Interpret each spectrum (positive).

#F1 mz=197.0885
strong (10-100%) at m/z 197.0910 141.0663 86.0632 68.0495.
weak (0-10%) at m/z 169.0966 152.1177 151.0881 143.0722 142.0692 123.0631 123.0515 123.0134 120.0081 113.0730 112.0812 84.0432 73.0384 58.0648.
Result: Small ions: 73.0384 C2H5N2O+, 68.0495 C4H6N+. Formula: undetermined. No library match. tR 46 s.

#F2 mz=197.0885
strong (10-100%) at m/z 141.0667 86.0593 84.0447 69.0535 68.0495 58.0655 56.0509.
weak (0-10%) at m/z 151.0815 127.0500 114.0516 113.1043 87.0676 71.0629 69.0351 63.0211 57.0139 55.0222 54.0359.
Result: Small ions: 86.0593 C4H8NO+, 84.0447 C4H6NO+, 68.0495 C4H6N+, 58.0655 C3H8N+, 56.0509 C3H6N+. Formula: undetermined. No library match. tR 46 s.

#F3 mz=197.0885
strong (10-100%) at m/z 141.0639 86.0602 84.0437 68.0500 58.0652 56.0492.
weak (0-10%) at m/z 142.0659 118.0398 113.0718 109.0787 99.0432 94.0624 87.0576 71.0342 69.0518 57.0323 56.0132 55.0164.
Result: Small ions: 86.0602 C4H8NO+, 68.0500 C4H6N+, 58.0652 C3H8N+, 57.0323 C3H5O+, 56.0492 C3H6N+, 56.0132 C2H2NO+, 55.0164 C3H3O+. Formula: undetermined. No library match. tR 48 s.

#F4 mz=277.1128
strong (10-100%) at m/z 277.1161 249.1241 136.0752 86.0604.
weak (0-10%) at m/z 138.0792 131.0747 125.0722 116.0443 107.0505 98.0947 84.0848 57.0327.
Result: Small ions: 98.0947 C6H12N+, 86.0604 C4H8NO+, 57.0327 C3H5O+. Formula: undetermined. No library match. tR 48 s.

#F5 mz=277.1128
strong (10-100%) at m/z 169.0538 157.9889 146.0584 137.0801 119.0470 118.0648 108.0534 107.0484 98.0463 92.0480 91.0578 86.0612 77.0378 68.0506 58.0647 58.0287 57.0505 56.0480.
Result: Small ions: 86.0612 C4H8NO+, 68.0506 C4H6N+, 58.0647 C3H8N+, 58.0287 C2H4NO+, 56.0480 C3H6N+. Formula: undetermined. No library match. tR 48 s.

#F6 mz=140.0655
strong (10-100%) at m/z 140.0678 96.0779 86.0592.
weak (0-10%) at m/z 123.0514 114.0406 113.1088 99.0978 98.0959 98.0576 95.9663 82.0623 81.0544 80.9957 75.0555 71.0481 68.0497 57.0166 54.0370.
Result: Small ions: 86.0592 C4H8NO+, 75.0555 C2H7N2O+. Formula: undetermined. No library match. tR 48 s.

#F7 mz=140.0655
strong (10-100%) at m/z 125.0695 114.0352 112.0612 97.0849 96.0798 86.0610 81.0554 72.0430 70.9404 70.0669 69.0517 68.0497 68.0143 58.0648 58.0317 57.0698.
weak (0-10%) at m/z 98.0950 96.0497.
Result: Small ions: 72.0430 C3H6NO+. Formula: undetermined. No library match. tR 48 s.

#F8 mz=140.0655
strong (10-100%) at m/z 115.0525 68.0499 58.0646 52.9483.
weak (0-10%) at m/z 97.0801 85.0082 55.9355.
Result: Formula: undetermined. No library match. tR 48 s.

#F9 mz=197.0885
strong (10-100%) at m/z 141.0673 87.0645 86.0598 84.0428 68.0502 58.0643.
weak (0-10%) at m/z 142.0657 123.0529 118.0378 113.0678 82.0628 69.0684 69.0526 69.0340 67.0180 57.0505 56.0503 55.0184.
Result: Small ions: 86.0598 C4H8NO+, 69.0684 C5H9+, 68.0502 C4H6N+, 58.0643 C3H8N+, 56.0503 C3H6N+. Formula: undetermined. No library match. tR 49 s.

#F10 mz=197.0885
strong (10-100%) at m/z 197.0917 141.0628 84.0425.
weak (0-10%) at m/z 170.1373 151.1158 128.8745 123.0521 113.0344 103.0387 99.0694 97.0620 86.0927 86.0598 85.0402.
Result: Small ions: 103.0387 C4H7O3+, 86.0598 C4H8NO+, 85.0402 C3H5N2O+. Formula: undetermined. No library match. tR 51 s.

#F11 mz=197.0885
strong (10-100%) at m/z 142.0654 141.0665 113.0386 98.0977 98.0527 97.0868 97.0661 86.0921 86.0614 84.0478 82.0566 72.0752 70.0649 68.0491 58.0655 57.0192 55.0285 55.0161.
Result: Small ions: 70.0649 C4H8N+, 58.0655 C3H8N+, 55.0285 C2H3N2+, 55.0161 C3H3O+. Formula: undetermined. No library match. tR 51 s.

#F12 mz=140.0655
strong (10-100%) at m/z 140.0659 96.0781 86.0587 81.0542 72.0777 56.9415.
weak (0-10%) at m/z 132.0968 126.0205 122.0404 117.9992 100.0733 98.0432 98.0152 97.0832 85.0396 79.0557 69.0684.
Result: Small ions: 86.0587 C4H8NO+, 69.0684 C5H9+. Formula: undetermined. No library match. tR 52 s.

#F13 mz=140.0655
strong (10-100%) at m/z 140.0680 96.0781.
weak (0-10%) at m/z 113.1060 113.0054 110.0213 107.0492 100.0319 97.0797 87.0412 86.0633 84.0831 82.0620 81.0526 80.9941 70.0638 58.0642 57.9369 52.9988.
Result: Small ions: 70.0638 C4H8N+, 58.0642 C3H8N+. Formula: undetermined. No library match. tR 55 s.

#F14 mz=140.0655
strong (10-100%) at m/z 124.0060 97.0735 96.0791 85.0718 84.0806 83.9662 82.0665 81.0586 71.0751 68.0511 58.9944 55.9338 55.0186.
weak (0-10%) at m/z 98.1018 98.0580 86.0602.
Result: Formula: undetermined. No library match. tR 55 s.

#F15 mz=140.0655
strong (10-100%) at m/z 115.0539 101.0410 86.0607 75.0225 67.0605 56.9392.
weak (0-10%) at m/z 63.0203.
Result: Formula: undetermined. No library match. tR 55 s.

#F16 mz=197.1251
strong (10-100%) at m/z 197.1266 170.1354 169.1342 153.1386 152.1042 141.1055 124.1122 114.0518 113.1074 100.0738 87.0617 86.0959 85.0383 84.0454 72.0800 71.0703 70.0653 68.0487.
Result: Losses from the precursor: CH3NO to 152.1042. Small ions: 124.1122 C8H14N+, 113.1074 C6H13N2+, 86.0959 C5H12N+, 85.0383 C3H5N2O+, 72.0800 C4H10N+, 70.0653 C4H8N+. Formula: undetermined. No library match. tR 56 s.

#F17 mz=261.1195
strong (10-100%) at m/z 261.1224 [C14H17N2O3+ (precursor)] 136.0750 [C8H10NO+] 70.0654 [C4H8N+].
weak (0-10%) at m/z 235.1412 233.1270 [C13H17N2O2+] 227.1410 216.1208 216.1052 155.0806 [C7H11N2O2+] 147.0506 137.0763 119.0451 108.0495 107.0479 [C7H7O+] 98.0597 [C5H8NO+] 87.0416 86.0556 71.0671.
Result: Tentatively cyclo(tyrosyl-prolyl), O=C1NC(Cc2ccc(O)cc2)C(=O)N2CCCC12 or a related isomer (C14H16N2O3, [M+H]+). Estimated probability 0.63. tR 57 s.
Chance of each structure for C14H16N2O3 [M+H]+: 63% cyclo(tyrosyl-prolyl), O=C1NC(Cc2ccc(O)cc2)C(=O)N2CCCC12; 37% something else

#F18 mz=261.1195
strong (10-100%) at m/z 261.1202 [C14H17N2O3+ (precursor)] 155.0815 [C7H11N2O2+] 154.0723 137.0793 136.0745 [C8H10NO+] 113.0697 [C5H9N2O+] 107.0472 [C7H7O+] 98.0597 [C5H8NO+] 86.0594 [C4H8NO+] 70.0653 [C4H8N+].
weak (0-10%) at m/z 243.0924 233.1256 [C13H17N2O2+] 215.1209 141.0028 119.0462 [C3H7N2O3+] 108.0518 86.0915 82.0686.
Result: Tentatively cyclo(tyrosyl-prolyl), O=C1NC(Cc2ccc(O)cc2)C(=O)N2CCCC12 or a related isomer (C14H16N2O3, [M+H]+). Estimated probability 0.64. tR 57 s.
Chance of each structure for C14H16N2O3 [M+H]+: 64% cyclo(tyrosyl-prolyl), O=C1NC(Cc2ccc(O)cc2)C(=O)N2CCCC12; 36% something else

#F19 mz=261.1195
strong (10-100%) at m/z 154.0707 136.0737 [C8H10NO+] 126.0397 119.0462 [C3H7N2O3+] 113.0727 108.0541 107.0483 [C7H7O+] 103.0517 98.0576 91.0544 [C7H7+] 77.0369 [C6H5+] 70.0645 [C4H8N+] 68.0484 [C4H6N+].
weak (0-10%) at m/z 120.0792 [C8H10N+] 96.0458 92.0568 86.0964 [C5H12N+] 86.0593 [C4H8NO+].
Result: Ion C14H17N2O3+, likely [M+H]+ of C14H16N2O3; structure open. A better scan would help confirm this. Estimated probability 0.78. tR 57 s.
Chance of each structure for C14H16N2O3 [M+H]+: 21% cyclo(Phe-4-Hyp), O=C1C(Cc2ccccc2)N=C(O)C2CC(O)CN12; 15% cyclo(-L-Phe-D-6-Hyp), O=C1C(Cc2ccccc2)N=C(O)C2(O)CCCN12; 6% 3S-hydroxylcyclo(S-Pro-S-Phe), O=C1NC(Cc2ccccc2)C(=O)N2C(O)CCC12; 6% O=C1NC(Cc2ccccc2)C(=O)N2CCC(O)C12; 52% something else

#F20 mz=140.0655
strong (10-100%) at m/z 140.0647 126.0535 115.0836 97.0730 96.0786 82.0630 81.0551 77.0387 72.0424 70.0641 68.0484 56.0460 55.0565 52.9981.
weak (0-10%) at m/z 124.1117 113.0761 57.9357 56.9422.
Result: Small ions: 70.0641 C4H8N+. Formula: undetermined. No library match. tR 57 s.

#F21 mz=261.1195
strong (10-100%) at m/z 261.1191 155.0802 [C7H11N2O2+] 154.0727 137.0763 136.0751 [C8H10NO+] 113.0695 [C5H9N2O+] 107.0478 [C7H7O+] 71.0669 70.0644 [C4H8N+].
weak (0-10%) at m/z 234.1228 233.1271 [C13H17N2O2+] 148.0432 147.0480 119.0451 [C3H7N2O3+] 108.0501 91.0633.
Result: Tentatively cyclo(tyrosyl-prolyl), O=C1NC(Cc2ccc(O)cc2)C(=O)N2CCCC12 or a related isomer (C14H16N2O3, [M+H]+). Estimated probability 0.64. tR 59 s.
Chance of each structure for C14H16N2O3 [M+H]+: 64% cyclo(tyrosyl-prolyl), O=C1NC(Cc2ccc(O)cc2)C(=O)N2CCCC12; 36% something else

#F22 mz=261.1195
strong (10-100%) at m/z 160.1111 [C11H14N+] 154.0730 121.0808 120.0803 [C8H10N+] 107.0491 [C7H7O+] 105.0673 104.0579 103.0534 [C8H7+] 91.0551 [C7H7+] 86.0585 [C4H8NO+] 70.0640 [C4H8N+] 69.0581 68.0501 [C4H6N+].
weak (0-10%) at m/z 170.0650 151.0460 119.0792 83.0491 [C5H7O+] 82.0628.
Result: Ion C14H17N2O3+, likely [M+H]+ of C14H16N2O3; structure open. A better scan would help confirm this. Estimated probability 0.78. tR 60 s.

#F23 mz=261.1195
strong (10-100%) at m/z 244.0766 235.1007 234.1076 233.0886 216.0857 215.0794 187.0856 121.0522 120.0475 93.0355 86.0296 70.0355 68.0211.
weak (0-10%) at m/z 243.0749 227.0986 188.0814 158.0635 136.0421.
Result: The ion is C14H17N2O3+. tR 62 s.

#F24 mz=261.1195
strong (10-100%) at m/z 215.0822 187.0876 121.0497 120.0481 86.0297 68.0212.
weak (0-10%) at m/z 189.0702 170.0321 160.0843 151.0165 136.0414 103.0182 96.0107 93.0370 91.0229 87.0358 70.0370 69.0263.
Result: The ion is C14H17N2O3+. A better scan would help confirm this. Some main peaks are unassigned, so the spectrum may be mixed. tR 62 s.

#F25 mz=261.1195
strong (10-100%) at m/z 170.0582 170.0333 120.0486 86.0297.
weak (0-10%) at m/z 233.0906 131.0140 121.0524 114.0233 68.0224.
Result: Best ion formula, uncertain: C14H17N2O3+. A better scan would help confirm this. Some main peaks are unassigned, so the spectrum may be mixed. tR 66 s.

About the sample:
Organism: Antarctic bacteria
Mass spectrometer: Agilent QTOF
Study: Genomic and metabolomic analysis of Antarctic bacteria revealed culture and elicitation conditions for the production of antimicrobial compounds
